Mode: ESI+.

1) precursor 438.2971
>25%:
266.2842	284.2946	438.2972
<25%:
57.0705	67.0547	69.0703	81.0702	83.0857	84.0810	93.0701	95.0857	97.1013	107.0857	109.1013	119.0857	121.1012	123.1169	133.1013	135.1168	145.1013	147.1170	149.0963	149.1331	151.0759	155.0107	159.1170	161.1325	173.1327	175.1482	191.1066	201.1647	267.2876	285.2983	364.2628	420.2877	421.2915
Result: Probably LPE O-16:1, C21H44NO6P, as [M+H]+. Estimated probability 0.90. Observed at 5.2 min.
Peak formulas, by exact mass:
- 438.2972: C21H45NO6P+ precursor
- 420.2877: C21H43NO5P+
- 364.2628: C18H39NO4P+
- 284.2946: C18H38NO+
- 266.2842: C18H36N+
- 201.1647: C15H21+
- 191.1066: C12H15O2+
- 175.1482: C13H19+
- 173.1327: C13H17+
- 161.1325: C12H17+
- 159.1170: C12H15+
- 155.0107: C3H8O5P+
- 151.0759: C9H11O2+
- 149.1331: C11H17+
- 149.0963: C10H13O+
- 147.1170: C11H15+
- 145.1013: C11H13+
- 135.1168: C10H15+
- 133.1013: C10H13+
- 123.1169: C9H15+
- 121.1012: C9H13+
- 119.0857: C9H11+
- 109.1013: C8H13+
- 107.0857: C8H11+
- 97.1013: C7H13+
- 95.0857: C7H11+
- 93.0701: C7H9+
- 84.0810: C5H10N+
- 83.0857: C6H11+
- 81.0702: C6H9+
- 69.0703: C5H9+
- 67.0547: C5H7+
- 57.0705: C4H9+

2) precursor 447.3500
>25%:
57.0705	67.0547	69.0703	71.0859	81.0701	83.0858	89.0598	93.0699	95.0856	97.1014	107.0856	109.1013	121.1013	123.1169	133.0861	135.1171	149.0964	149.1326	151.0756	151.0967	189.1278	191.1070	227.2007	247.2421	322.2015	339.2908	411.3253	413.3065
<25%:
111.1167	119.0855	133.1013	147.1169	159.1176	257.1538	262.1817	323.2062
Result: Ion formula probably C28H47O4+. A better scan would help confirm this. Estimated probability 0.58. Observed at 5.3 min.
Peak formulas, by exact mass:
- 413.3065: C27H41O3+
- 411.3253: C28H43O2+
- 339.2908: C21H39O3+
- 247.2421: C18H31+
- 227.2007: C14H27O2+
- 191.1070: C12H15O2+
- 189.1278: C13H17O+
- 159.1176: C12H15+
- 151.0967: C6H15O4+
- 151.0756: C9H11O2+
- 149.1326: C11H17+
- 149.0964: C10H13O+
- 147.1169: C11H15+
- 135.1171: C10H15+
- 133.1013: C10H13+
- 123.1169: C9H15+
- 121.1013: C9H13+
- 119.0855: C9H11+
- 111.1167: C8H15+
- 109.1013: C8H13+
- 107.0856: C8H11+
- 97.1014: C7H13+
- 95.0856: C7H11+
- 93.0699: C7H9+
- 83.0858: C6H11+
- 81.0701: C6H9+
- 71.0859: C5H11+
- 69.0703: C5H9+
- 67.0547: C5H7+
- 57.0705: C4H9+

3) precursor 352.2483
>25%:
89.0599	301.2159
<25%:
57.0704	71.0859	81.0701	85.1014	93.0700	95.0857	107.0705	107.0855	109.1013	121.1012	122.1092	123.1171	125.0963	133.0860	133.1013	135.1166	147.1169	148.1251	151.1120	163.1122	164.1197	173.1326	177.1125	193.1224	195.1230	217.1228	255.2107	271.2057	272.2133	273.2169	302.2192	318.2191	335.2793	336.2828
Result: Ion formula probably C20H34NO4+. Observed at 5.2 min.

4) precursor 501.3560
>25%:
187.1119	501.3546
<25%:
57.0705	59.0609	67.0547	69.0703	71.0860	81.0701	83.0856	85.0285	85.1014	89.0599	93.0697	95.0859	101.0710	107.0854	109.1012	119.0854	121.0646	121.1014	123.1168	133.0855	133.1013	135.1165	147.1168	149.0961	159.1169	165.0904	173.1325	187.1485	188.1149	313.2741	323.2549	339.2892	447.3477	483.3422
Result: Ion formula probably C31H49O5+. A better scan would help confirm this. Estimated probability 0.53. Observed at 5.3 min.
Peak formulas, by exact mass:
- 501.3546: C31H49O5+ precursor
- 447.3477: C28H47O4+
- 339.2892: C21H39O3+
- 313.2741: C19H37O3+
- 187.1485: C14H19+
- 187.1119: C13H15O+
- 173.1325: C13H17+
- 165.0904: C10H13O2+
- 159.1169: C12H15+
- 149.0961: C10H13O+
- 147.1168: C11H15+
- 135.1165: C10H15+
- 133.1013: C10H13+
- 123.1168: C9H15+
- 121.1014: C9H13+
- 121.0646: C8H9O+
- 119.0854: C9H11+
- 109.1012: C8H13+
- 107.0854: C8H11+
- 95.0859: C7H11+
- 93.0697: C7H9+
- 85.1014: C6H13+
- 85.0285: C4H5O2+
- 83.0856: C6H11+
- 81.0701: C6H9+
- 71.0860: C5H11+
- 69.0703: C5H9+
- 67.0547: C5H7+
- 57.0705: C4H9+

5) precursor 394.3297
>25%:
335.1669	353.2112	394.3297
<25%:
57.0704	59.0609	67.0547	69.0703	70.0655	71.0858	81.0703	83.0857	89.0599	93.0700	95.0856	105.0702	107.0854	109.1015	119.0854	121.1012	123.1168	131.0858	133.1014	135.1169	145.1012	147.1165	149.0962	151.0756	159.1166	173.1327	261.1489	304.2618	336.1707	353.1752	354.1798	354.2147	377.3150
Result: Ion formula probably C22H45NNaO3+. This ion alone may not settle the call. Observed at 5.3 min.

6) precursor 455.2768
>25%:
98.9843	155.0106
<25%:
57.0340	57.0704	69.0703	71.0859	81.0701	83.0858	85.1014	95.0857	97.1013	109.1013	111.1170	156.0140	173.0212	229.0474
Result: A weak lead: LPG O-15:1, C21H43O8P, [M+H]+. Estimated probability 0.51. Observed at 5.2 min.
Peak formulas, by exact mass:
- 229.0474: C6H14O7P+
- 173.0212: C3H10O6P+
- 155.0106: C3H8O5P+
- 98.9843: H4O4P+
- 97.1013: C7H13+
- 83.0858: C6H11+
- 69.0703: C5H9+
- 57.0704: C4H9+
- 57.0340: C3H5O+

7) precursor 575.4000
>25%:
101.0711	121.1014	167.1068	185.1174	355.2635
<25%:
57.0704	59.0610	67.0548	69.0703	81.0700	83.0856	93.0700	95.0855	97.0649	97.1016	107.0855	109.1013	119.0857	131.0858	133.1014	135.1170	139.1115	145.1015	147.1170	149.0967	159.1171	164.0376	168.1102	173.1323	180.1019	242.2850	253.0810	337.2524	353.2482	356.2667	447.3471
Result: Small ions: 173.1323 C13H17+, 159.1171 C12H15+, 149.0967 C10H13O+, 121.1014 C9H13+, 119.0857 C9H11+, 109.1013 C8H13+, 107.0855 C8H11+, 101.0711 C4H9N2O+, 97.1016 C7H13+, 95.0855 C7H11+, 93.0700 C7H9+, 81.0700 C6H9+, 69.0703 C5H9+, 59.0610 C2H7N2+. No confident formula. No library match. Observed at 5.3 min.

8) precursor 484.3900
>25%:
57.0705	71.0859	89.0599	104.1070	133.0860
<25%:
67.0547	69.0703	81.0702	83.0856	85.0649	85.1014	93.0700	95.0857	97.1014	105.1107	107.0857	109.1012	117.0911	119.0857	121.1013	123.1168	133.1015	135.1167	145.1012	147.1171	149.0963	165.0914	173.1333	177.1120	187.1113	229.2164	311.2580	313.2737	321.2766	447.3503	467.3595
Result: Small ions: 173.1333 C13H17+, 147.1171 C11H15+, 145.1012 C11H13+, 135.1167 C10H15+, 133.1015 C10H13+, 123.1168 C9H15+, 121.1013 C9H13+, 119.0857 C9H11+, 109.1012 C8H13+, 107.0857 C8H11+, 104.1070 C5H14NO+, 97.1014 C7H13+, 95.0857 C7H11+, 93.0700 C7H9+, 89.0599 C4H9O2+, 85.1014 C6H13+, 83.0856 C6H11+, 81.0702 C6H9+, 71.0859 C5H11+, 69.0703 C5H9+, 67.0547 C5H7+, 57.0705 C4H9+. Possible markers: 104.1070 (choline), 89.0599 (polyethylene glycol unit). No confident formula. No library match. Observed at 5.2 min.

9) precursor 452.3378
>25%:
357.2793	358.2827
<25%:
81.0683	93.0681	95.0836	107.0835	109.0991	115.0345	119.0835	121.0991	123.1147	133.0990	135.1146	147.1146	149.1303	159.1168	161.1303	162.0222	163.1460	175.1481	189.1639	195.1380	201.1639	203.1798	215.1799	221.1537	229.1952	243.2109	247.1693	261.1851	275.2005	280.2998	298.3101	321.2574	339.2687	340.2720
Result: Ion C26H46NO5+, likely [M+NH4]+ of C26H42O5; structure open. Likely class: Steroids and steroid derivatives. A better scan would help confirm this. Estimated probability 0.70. Observed at 5.3 min.
Possible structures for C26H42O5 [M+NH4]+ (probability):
- CC(=O)OC1CC2CC(O)CCC2(C)C2CCC3(C)C(C(C)CCC(=O)O)CCC3C12: 0.10
- CC(=O)OC1CC2C(CCC3CC(O)CCC32C)C2CCC(C(C)CCC(=O)O)C12C: 0.05
- other: 0.85
Peak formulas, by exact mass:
- 357.2793: C24H37O2+
- 339.2687: C24H35O+
- 321.2574: C24H33+
- 280.2998: C19H38N+
- 261.1851: C17H25O2+
- 247.1693: C16H23O2+
- 243.2109: C18H27+
- 221.1537: C14H21O2+
- 215.1799: C16H23+
- 195.1380: C12H19O2+
- 189.1639: C14H21+
- 175.1481: C13H19+

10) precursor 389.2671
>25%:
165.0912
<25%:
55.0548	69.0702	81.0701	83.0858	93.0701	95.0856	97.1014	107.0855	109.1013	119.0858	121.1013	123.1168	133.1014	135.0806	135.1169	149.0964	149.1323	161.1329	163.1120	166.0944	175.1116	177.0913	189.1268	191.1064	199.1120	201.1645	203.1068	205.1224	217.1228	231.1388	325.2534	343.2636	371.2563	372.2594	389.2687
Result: Ion C24H37O4+, likely [M+H]+ of C24H36O4; structure open. Likely class: Prenol lipids. Estimated probability 0.88. Observed at 5.2 min.
Possible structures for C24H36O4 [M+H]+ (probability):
- CC(=CCCC(C)CCCC1(C)CCc2c(C)c(O)c(C)c(C)c2O1)C(=O)O (in silico): 0.15
- other: 0.85
Peak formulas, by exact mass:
- 389.2687: C24H37O4+ precursor
- 371.2563: C24H35O3+
- 343.2636: C23H35O2+
- 325.2534: C23H33O+
- 231.1388: C15H19O2+
- 217.1228: C14H17O2+
- 205.1224: C13H17O2+
- 203.1068: C13H15O2+
- 201.1645: C15H21+
- 199.1120: C14H15O+
- 191.1064: C12H15O2+
- 189.1268: C13H17O+
- 177.0913: C11H13O2+
- 175.1116: C12H15O+
- 165.0912: C10H13O2+
- 163.1120: C11H15O+
- 149.1323: C11H17+
- 149.0964: C10H13O+
- 135.1169: C10H15+
- 135.0806: C9H11O+
- 133.1014: C10H13+
- 123.1168: C9H15+
- 121.1013: C9H13+
- 119.0858: C9H11+
- 109.1013: C8H13+
- 107.0855: C8H11+
- 97.1014: C7H13+
- 95.0856: C7H11+
- 93.0701: C7H9+
- 83.0858: C6H11+
- 81.0701: C6H9+
- 69.0702: C5H9+
- 55.0548: C4H7+

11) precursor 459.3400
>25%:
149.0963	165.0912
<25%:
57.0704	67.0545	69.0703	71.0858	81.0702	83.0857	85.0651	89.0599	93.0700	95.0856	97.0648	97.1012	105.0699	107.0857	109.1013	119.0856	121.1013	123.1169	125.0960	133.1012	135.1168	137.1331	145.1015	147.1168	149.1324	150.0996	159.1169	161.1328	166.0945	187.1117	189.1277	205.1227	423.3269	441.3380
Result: Small ions: 161.1328 C12H17+, 159.1169 C12H15+, 149.1324 C11H17+, 149.0963 C10H13O+, 147.1168 C11H15+, 145.1015 C11H13+, 135.1168 C10H15+, 133.1012 C10H13+, 123.1169 C9H15+, 121.1013 C9H13+, 119.0856 C9H11+, 109.1013 C8H13+, 107.0857 C8H11+, 105.0699 C8H9+, 95.0856 C7H11+, 93.0700 C7H9+, 85.0651 C5H9O+, 83.0857 C6H11+, 81.0702 C6H9+, 71.0858 C5H11+, 69.0703 C5H9+, 57.0704 C4H9+. No confident formula. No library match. Observed at 5.3 min.

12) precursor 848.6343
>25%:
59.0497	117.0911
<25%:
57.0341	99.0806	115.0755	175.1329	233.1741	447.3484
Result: Likely CC(O)COC(C)COC(C)COC(C)COC(C)COC(C)COC(C)COC(C)COC(C)COC(C)COC(C)COC(C)COC(C)COC(C)CO (C42H86O15, [M+NH4]+). Likely class: Organooxygen compounds. Estimated probability 0.78. Observed at 5.3 min.
Possible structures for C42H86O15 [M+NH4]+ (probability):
- CC(O)COC(C)COC(C)COC(C)COC(C)COC(C)COC(C)COC(C)COC(C)COC(C)COC(C)COC(C)COC(C)COC(C)CO: 0.78
- other: 0.22
Peak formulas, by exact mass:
- 447.3484: C28H47O4+
- 233.1741: C12H25O4+
- 175.1329: C9H19O3+
- 117.0911: C6H13O2+
- 115.0755: C6H11O2+
- 59.0497: C3H7O+
- 57.0341: C3H5O+

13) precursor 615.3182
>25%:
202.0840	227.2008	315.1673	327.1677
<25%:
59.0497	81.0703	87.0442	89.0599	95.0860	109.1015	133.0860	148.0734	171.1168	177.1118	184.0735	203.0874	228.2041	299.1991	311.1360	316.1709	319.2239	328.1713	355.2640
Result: Ion C33H44N4NaO6+, likely [M+Na]+ of C33H44N4O6; structure open. Estimated probability 0.73. Observed at 5.3 min.
Possible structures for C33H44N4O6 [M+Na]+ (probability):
- Urobilinogen, CCC1=C(C)C(Cc2[nH]c(Cc3[nH]c(CC4NC(=O)C(C)=C4CC)c(C)c3CCC(=O)O)c(CCC(=O)O)c2C)NC1=O: 0.30
- other: 0.70
Peak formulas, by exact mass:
- 355.2640: C24H35O2+
- 227.2008: C14H27O2+
- 202.0840: C10H13NNaO2+
- 148.0734: C7H11NNaO+

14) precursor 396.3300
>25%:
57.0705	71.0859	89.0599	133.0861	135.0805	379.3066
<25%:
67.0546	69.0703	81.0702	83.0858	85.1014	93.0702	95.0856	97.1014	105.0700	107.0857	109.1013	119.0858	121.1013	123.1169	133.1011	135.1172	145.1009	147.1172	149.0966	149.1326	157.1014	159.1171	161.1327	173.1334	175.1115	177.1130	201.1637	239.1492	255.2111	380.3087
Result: Ion C20H46NO6+, likely [M+NH4]+ of C20H42O6; structure open. A better scan would help confirm this. Estimated probability 0.72. Observed at 5.2 min.
Possible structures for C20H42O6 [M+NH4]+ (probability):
- 2-[2-[2-[2-(2-decoxyethoxy)ethoxy]ethoxy]ethoxy]ethanol, CCCCCCCCCCOCCOCCOCCOCCOCCO: 0.11
- CCCCCCC(C)CCOCCOCCOCCOCCOCCO: 0.03
- other: 0.86
Peak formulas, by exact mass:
- 379.3066: C20H43O6+
- 239.1492: C10H23O6+
- 201.1637: C15H21+
- 177.1130: C8H17O4+
- 175.1115: C12H15O+
- 173.1334: C13H17+
- 161.1327: C12H17+
- 159.1171: C12H15+
- 157.1014: C12H13+
- 149.1326: C11H17+
- 149.0966: C10H13O+
- 147.1172: C11H15+
- 145.1009: C11H13+
- 135.1172: C10H15+
- 135.0805: C9H11O+
- 133.1011: C10H13+
- 133.0861: C6H13O3+
- 123.1169: C9H15+
- 121.1013: C9H13+
- 119.0858: C9H11+
- 109.1013: C8H13+
- 107.0857: C8H11+
- 105.0700: C8H9+
- 97.1014: C7H13+
- 95.0856: C7H11+
- 93.0702: C7H9+
- 89.0599: C4H9O2+
- 85.1014: C6H13+
- 83.0858: C6H11+
- 81.0702: C6H9+
- 71.0859: C5H11+
- 69.0703: C5H9+
- 67.0546: C5H7+
- 57.0705: C4H9+

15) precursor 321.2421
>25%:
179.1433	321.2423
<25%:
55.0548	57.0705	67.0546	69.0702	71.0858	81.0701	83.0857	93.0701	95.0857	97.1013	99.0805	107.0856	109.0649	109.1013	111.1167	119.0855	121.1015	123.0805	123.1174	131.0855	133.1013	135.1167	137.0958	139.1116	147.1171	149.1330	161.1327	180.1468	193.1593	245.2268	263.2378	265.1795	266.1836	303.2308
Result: A weak lead: FA 20:4;O, C20H32O3, [M+H]+. Estimated probability 0.51. Observed at 5.2 min.
Peak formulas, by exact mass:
- 321.2423: C20H33O3+ precursor
- 303.2308: C20H31O2+
- 265.1795: C16H25O3+
- 263.2378: C18H31O+
- 245.2268: C18H29+
- 193.1593: C13H21O+
- 179.1433: C12H19O+
- 161.1327: C12H17+
- 149.1330: C11H17+
- 147.1171: C11H15+
- 139.1116: C9H15O+
- 137.0958: C9H13O+
- 135.1167: C10H15+
- 133.1013: C10H13+
- 131.0855: C10H11+
- 123.1174: C9H15+
- 123.0805: C8H11O+
- 121.1015: C9H13+
- 119.0855: C9H11+
- 111.1167: C8H15+
- 109.1013: C8H13+
- 109.0649: C7H9O+
- 107.0856: C8H11+
- 99.0805: C6H11O+
- 97.1013: C7H13+
- 95.0857: C7H11+
- 93.0701: C7H9+
- 83.0857: C6H11+
- 81.0701: C6H9+
- 71.0858: C5H11+
- 69.0702: C5H9+
- 67.0546: C5H7+
- 57.0705: C4H9+
- 55.0548: C4H7+

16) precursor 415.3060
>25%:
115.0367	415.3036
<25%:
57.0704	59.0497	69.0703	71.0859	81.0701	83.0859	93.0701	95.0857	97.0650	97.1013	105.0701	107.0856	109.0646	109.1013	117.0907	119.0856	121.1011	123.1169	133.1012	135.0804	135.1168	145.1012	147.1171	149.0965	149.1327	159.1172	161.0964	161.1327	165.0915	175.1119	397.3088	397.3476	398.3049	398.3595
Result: Ion formula probably C23H43O6+. Estimated probability 0.53. Observed at 5.2 min.
Peak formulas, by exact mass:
- 415.3036: C23H43O6+ precursor
- 175.1119: C12H15O+
- 165.0915: C10H13O2+
- 161.1327: C12H17+
- 161.0964: C11H13O+
- 159.1172: C12H15+
- 149.1327: C11H17+
- 149.0965: C10H13O+
- 147.1171: C11H15+
- 145.1012: C11H13+
- 135.1168: C10H15+
- 135.0804: C9H11O+
- 133.1012: C10H13+
- 123.1169: C9H15+
- 121.1011: C9H13+
- 119.0856: C9H11+
- 117.0907: C6H13O2+
- 109.1013: C8H13+
- 109.0646: C7H9O+
- 107.0856: C8H11+
- 105.0701: C8H9+
- 97.1013: C7H13+
- 97.0650: C6H9O+
- 95.0857: C7H11+
- 93.0701: C7H9+
- 83.0859: C6H11+
- 81.0701: C6H9+
- 71.0859: C5H11+
- 69.0703: C5H9+
- 59.0497: C3H7O+
- 57.0704: C4H9+

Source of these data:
Organism or sample type: Rattus norvegicus
MS platform: Q Exactive
Material: feces
Title: ONR RatStudy
MassIVE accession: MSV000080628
